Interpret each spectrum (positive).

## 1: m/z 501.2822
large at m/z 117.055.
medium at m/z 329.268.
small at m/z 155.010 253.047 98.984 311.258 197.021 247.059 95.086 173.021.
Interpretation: Low-mass fragments fit 117.055 C5H9O3+. Formula: undetermined. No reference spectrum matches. Eluted at 9.8 min.

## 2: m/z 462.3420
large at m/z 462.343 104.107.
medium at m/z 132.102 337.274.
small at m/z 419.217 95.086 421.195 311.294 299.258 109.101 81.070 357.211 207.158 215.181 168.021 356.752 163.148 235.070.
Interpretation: Low-mass fragments fit 132.102 C6H14NO2+, 104.107 C5H14NO+, 95.086 C7H11+. Commonly read as 104.107 (choline), though other structures fit. Formula: undetermined. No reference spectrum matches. Eluted at 9.9 min.

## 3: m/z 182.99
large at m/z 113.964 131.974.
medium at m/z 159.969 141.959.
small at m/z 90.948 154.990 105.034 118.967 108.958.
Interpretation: Likely inorganic or metal-containing ion. Eluted at 9.9 min.

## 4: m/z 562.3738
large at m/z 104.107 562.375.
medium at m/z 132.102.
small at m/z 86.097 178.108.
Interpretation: Low-mass fragments fit 132.102 C6H14NO2+, 104.107 C5H14NO+, 86.097 C5H12N+. Commonly read as 104.107 (choline), though other structures fit. Formula: undetermined. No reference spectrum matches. Eluted at 10.0 min.

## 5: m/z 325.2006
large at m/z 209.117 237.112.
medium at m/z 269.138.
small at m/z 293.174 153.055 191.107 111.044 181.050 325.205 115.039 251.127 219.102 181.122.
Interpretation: Low-mass fragments fit 153.055 C8H9O3+, 111.044 C6H7O2+. Formula: undetermined. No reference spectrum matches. Eluted at 10.1 min.

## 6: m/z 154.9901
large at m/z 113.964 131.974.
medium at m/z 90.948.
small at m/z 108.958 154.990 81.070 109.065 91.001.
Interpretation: Likely inorganic or metal-containing ion. Eluted at 10.1 min.

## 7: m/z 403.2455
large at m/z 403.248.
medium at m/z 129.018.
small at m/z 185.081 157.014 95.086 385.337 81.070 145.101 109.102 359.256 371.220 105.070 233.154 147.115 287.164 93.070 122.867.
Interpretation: Low-mass fragments fit 157.014 C6H5O5+, 145.101 C11H13+, 105.070 C8H9+, 95.086 C7H11+, 93.070 C7H9+, 81.070 C6H9+. Formula: undetermined. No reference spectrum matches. Eluted at 10.3 min.

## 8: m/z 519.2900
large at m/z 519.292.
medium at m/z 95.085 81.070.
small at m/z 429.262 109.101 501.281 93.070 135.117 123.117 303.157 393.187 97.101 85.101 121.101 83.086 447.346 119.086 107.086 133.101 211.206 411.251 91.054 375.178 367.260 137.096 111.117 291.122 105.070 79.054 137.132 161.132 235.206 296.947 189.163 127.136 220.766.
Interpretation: Low-mass fragments fit 137.132 C10H17+, 137.096 C9H13O+, 135.117 C10H15+, 133.101 C10H13+, 123.117 C9H15+, 121.101 C9H13+, 119.086 C9H11+, 111.117 C8H15+, 109.101 C8H13+, 107.086 C8H11+, 105.070 C8H9+, 97.101 C7H13+, 95.085 C7H11+, 93.070 C7H9+, 91.054 C7H7+, 85.101 C6H13+, 83.086 C6H11+, 81.070 C6H9+, 79.054 C6H7+. Formula: undetermined. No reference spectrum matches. Eluted at 10.3 min.

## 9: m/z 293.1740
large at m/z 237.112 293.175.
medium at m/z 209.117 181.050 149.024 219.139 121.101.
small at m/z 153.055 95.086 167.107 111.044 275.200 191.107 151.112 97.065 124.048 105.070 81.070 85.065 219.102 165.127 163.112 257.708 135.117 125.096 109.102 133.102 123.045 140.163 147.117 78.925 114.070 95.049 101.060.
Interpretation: Low-mass fragments fit 167.107 C10H15O2+, 163.112 C11H15O+, 153.055 C8H9O3+, 151.112 C10H15O+, 121.101 C9H13+, 111.044 C6H7O2+, 105.070 C8H9+, 97.065 C6H9O+, 95.086 C7H11+, 85.065 C5H9O+, 81.070 C6H9+. Formula: undetermined. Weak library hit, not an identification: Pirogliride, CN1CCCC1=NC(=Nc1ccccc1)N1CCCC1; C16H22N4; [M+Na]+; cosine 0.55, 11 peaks. Eluted at 10.5 min.

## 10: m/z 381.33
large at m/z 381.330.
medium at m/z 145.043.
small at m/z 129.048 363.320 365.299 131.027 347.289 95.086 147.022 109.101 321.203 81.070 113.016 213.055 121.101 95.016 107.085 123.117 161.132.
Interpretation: Low-mass fragments fit 123.117 C9H15+, 121.101 C9H13+, 109.101 C8H13+, 107.085 C8H11+, 95.086 C7H11+, 81.070 C6H9+. Formula: undetermined. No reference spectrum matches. Eluted at 10.5 min.

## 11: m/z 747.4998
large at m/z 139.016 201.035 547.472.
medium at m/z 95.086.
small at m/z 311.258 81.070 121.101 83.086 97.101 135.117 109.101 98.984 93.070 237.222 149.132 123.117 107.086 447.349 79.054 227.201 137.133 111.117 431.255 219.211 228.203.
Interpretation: Low-mass fragments fit 135.117 C10H15+, 121.101 C9H13+, 109.101 C8H13+, 97.101 C7H13+, 95.086 C7H11+, 93.070 C7H9+, 83.086 C6H11+, 81.070 C6H9+. Formula: undetermined. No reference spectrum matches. Eluted at 10.5 min.

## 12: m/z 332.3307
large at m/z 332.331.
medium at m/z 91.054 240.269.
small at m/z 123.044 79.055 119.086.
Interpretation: Low-mass fragments fit 123.044 C7H7O2+, 91.054 C7H7+. Commonly read as 91.054 (benzyl or tropylium), though other structures fit. Formula: undetermined. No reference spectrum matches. Eluted at 10.5 min.

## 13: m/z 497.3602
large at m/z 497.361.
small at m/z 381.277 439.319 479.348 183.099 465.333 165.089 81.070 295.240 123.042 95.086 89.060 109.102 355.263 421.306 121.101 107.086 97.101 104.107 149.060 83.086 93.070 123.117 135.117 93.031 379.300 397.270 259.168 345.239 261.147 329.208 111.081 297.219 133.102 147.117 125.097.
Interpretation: Low-mass fragments fit 147.117 C11H15+, 135.117 C10H15+, 125.097 C8H13O+, 123.117 C9H15+, 121.101 C9H13+, 111.081 C7H11O+, 109.102 C8H13+, 107.086 C8H11+, 104.107 C5H14NO+, 97.101 C7H13+, 95.086 C7H11+, 93.070 C7H9+, 89.060 C4H9O2+, 83.086 C6H11+, 81.070 C6H9+. Commonly read as 89.060 (polyethylene glycol unit), though other structures fit. Formula: undetermined. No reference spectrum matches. Eluted at 10.6 min.

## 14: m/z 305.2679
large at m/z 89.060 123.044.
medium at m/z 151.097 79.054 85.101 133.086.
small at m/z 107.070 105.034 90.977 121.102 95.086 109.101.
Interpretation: Low-mass fragments fit 151.097 C6H15O4+, 133.086 C6H13O3+, 107.070 C4H11O3+, 89.060 C4H9O2+, 85.101 C6H13+, 79.054 C6H7+. Commonly read as 133.086 (polyethylene glycol unit), 89.060 (polyethylene glycol unit), though other structures fit. Formula: undetermined. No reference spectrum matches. Eluted at 10.7 min.

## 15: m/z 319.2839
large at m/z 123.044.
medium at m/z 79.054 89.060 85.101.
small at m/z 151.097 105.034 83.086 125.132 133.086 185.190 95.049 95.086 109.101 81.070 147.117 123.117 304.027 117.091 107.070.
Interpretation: Low-mass fragments fit 151.097 C6H15O4+, 89.060 C4H9O2+, 85.101 C6H13+, 83.086 C6H11+, 79.054 C6H7+. Commonly read as 89.060 (polyethylene glycol unit), though other structures fit. Formula: undetermined. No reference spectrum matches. Eluted at 10.7 min.

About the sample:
Organism listed for the study: Pseudonitzschia
Instrument: Q-Exactive
Data set: Pseudonitzschia Metabolomes
Accession: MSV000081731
